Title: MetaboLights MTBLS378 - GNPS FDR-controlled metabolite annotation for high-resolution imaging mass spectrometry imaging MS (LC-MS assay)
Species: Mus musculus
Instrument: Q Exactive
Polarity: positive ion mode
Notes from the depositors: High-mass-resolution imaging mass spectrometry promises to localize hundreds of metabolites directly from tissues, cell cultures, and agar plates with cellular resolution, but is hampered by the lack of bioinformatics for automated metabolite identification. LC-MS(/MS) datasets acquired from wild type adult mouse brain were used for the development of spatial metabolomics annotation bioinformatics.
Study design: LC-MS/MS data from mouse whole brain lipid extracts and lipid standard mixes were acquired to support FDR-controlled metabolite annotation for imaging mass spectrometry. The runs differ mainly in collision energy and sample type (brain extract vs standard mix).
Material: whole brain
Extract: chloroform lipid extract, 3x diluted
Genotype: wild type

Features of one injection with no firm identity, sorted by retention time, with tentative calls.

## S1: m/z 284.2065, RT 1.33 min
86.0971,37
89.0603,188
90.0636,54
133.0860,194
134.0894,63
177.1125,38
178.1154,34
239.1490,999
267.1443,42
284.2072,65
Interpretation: [M+NH4]+ of C12H26O6; best candidate, uncertain: 3,6,9,12,15-Pentaoxaheptadecan-1-ol, CCOCCOCCOCCOCCOCCO. Likely class: Organooxygen compounds.
Candidates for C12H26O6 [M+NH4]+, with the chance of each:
  3,6,9,12,15-Pentaoxaheptadecan-1-ol, CCOCCOCCOCCOCCOCCO (52%)
  something else (48%)
Fragment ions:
  89.0603 C4H9O2+
  133.0860 C6H13O3+
  239.1490 C10H23O6+ (loss of C2H7N)
  284.2072 C12H30NO6+ precursor

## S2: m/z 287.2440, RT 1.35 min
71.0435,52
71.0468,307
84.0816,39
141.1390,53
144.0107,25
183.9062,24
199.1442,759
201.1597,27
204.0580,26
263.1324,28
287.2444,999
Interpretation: C14H31N4O2+; most likely C14H30N4O2 as [M+H]+. No structure assigned. This scan alone may not settle the call.
Fragment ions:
  84.0816 C5H10N+
  141.1390 C8H17N2+
  199.1442 C10H19N2O2+ (loss of C4H12N2)
  287.2444 C14H31N4O2+ precursor

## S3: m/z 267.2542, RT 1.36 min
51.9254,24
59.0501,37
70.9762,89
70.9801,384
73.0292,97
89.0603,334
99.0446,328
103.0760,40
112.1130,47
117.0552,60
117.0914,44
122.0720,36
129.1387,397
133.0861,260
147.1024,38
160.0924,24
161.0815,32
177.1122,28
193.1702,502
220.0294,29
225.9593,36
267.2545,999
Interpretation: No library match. No formula scored well. Small ions: 129.1387 C7H17N2+, 112.1130 C7H14N+, 59.0501 C3H7O+.

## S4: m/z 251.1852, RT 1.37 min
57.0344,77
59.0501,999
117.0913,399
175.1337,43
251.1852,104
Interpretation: [M+H]+ of C12H26O5; best candidate, uncertain: Tetrapropylene glycol, CC(O)COC(C)COC(C)COC(C)CO. Likely class: Organooxygen compounds.
Candidates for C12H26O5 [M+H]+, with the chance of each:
  Tetrapropylene glycol, CC(O)COC(C)COC(C)COC(C)CO (54%)
  CC(O)COCC(C)OC(C)COCC(C)O (7%)
  1-[2-[2-(2-hydroxypropoxy)propoxy]propoxy]propan-2-ol, CC(O)COCC(C)OCC(C)OCC(C)O (6%)
  3-[3-[3-(3-hydroxypropoxy)propoxy]propoxy]propan-1-ol, OCCCOCCCOCCCOCCCO (4%)
  something else (29%)
Fragment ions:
  57.0344 C3H5O+
  59.0501 C3H7O+
  117.0913 C6H13O2+
  175.1337 C9H19O3+ (loss of C3H8O2)
  251.1852 C12H27O5+ precursor

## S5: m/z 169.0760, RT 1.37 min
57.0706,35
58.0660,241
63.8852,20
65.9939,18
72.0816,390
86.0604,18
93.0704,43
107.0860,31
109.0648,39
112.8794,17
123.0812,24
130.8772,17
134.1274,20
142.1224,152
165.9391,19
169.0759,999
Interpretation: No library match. No formula scored well. Small ions: 93.0704 C7H9+, 72.0816 C4H10N+, 58.0660 C3H8N+, 57.0706 C4H9+.

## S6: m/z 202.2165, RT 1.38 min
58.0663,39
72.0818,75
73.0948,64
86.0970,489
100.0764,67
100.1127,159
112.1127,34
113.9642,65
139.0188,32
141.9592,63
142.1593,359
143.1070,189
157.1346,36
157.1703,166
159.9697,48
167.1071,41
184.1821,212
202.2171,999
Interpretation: C12H28NO+; most likely C12H27NO as [M+H]+. No structure assigned.
Fragment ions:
  58.0663 C3H8N+
  72.0818 C4H10N+
  86.0970 C5H12N+
  100.1127 C6H14N+
  142.1593 C9H20N+ (loss of C3H8O)
  202.2171 C12H28NO+ precursor

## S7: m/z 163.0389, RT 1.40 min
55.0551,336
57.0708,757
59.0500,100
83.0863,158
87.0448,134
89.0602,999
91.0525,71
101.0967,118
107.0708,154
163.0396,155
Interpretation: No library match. No formula scored well. Small ions: 89.0602 C4H9O2+, 87.0448 C4H7O2+, 59.0500 C3H7O+, 55.0551 C4H7+. Possible markers: 89.0602 (polyethylene glycol unit).

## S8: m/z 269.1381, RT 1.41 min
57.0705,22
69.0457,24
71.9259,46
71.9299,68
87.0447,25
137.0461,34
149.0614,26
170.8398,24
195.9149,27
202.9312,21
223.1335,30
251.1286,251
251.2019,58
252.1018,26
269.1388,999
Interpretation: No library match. Tentative formulas, best first: C14H21O5+ (53% of fragment height). If right, neutral C14H20O5, [M+H]+. Under C14H21O5+: peaks explained: 251.1286 C14H19O4+, 223.1335 C13H19O3+, 149.0614 C9H9O2+, 137.0461 C4H9O5+, 87.0447 C4H7O2+, 57.0705 C4H9+. Neutral losses: H2O to 251.1286, CH2O2 to 223.1335.

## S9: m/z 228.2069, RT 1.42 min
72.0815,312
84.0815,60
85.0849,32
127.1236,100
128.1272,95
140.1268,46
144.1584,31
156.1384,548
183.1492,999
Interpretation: Ion formula probably C12H26N3O+.
Fragment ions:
  72.0815 C4H10N+
  84.0815 C5H10N+
  127.1236 C7H15N2+
  156.1384 C9H18NO+ (loss of C3H8N2)
  183.1492 C10H19N2O+ (loss of C2H7N)

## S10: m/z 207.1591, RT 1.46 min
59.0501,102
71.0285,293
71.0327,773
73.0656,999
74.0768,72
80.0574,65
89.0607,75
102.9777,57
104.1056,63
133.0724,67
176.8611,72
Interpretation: Ion formula probably C10H23O4+.
Candidates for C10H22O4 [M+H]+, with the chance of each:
  COCC(C)OCC(C)OCC(C)O (6%)
  CCC(O)COCC(C)OCC(C)O (in silico) (5%)
  something else (89%)
Fragment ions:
  59.0501 C3H7O+
  73.0656 C4H9O+
  89.0607 C4H9O2+

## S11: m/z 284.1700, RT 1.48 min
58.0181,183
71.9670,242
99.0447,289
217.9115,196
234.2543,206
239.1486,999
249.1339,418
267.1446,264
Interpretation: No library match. Tentative formulas, best first: C11H26NO7+ (60% of fragment height). Neutral losses: NH3 to 267.1446, H2O + NH3 to 249.1339, CH3NO to 239.1486.

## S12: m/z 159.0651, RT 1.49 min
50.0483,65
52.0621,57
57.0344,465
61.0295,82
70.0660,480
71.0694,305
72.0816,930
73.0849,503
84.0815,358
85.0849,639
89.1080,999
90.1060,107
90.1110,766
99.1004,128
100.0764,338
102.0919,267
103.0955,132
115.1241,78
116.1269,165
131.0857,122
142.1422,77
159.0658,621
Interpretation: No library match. No formula scored well. Small ions: 61.0295 C2H5O2+, 57.0344 C3H5O+.

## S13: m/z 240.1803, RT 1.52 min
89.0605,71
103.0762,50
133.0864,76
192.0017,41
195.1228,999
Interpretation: C10H26NO5+; most likely C10H22O5 as [M+NH4]+. No structure assigned.
Candidates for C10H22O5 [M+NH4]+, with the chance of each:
  3,6,9,12-Tetraoxatetradecan-1-ol, CCOCCOCCOCCOCCO (13%)
  Tetraglyme, COCCOCCOCCOCCOC (5%)
  something else (82%)
Fragment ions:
  89.0605 C4H9O2+
  103.0762 C5H11O2+
  195.1228 C8H19O5+ (loss of C2H7N)

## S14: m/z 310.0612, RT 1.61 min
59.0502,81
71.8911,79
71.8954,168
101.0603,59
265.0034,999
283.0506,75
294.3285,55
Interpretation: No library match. No formula scored well. Neutral losses: C2H7N to 265.0034. Small ions: 59.0502 C3H7O+.

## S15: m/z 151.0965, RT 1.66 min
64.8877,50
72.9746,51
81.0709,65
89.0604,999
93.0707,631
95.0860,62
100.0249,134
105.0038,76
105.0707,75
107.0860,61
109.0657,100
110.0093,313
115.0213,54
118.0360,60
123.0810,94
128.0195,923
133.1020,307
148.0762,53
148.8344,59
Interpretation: Tentatively Triethylene glycol, OCCOCCOCCO or a related isomer (C6H14O4, [M+H]+). Some main peaks are unassigned, so the spectrum may be mixed.
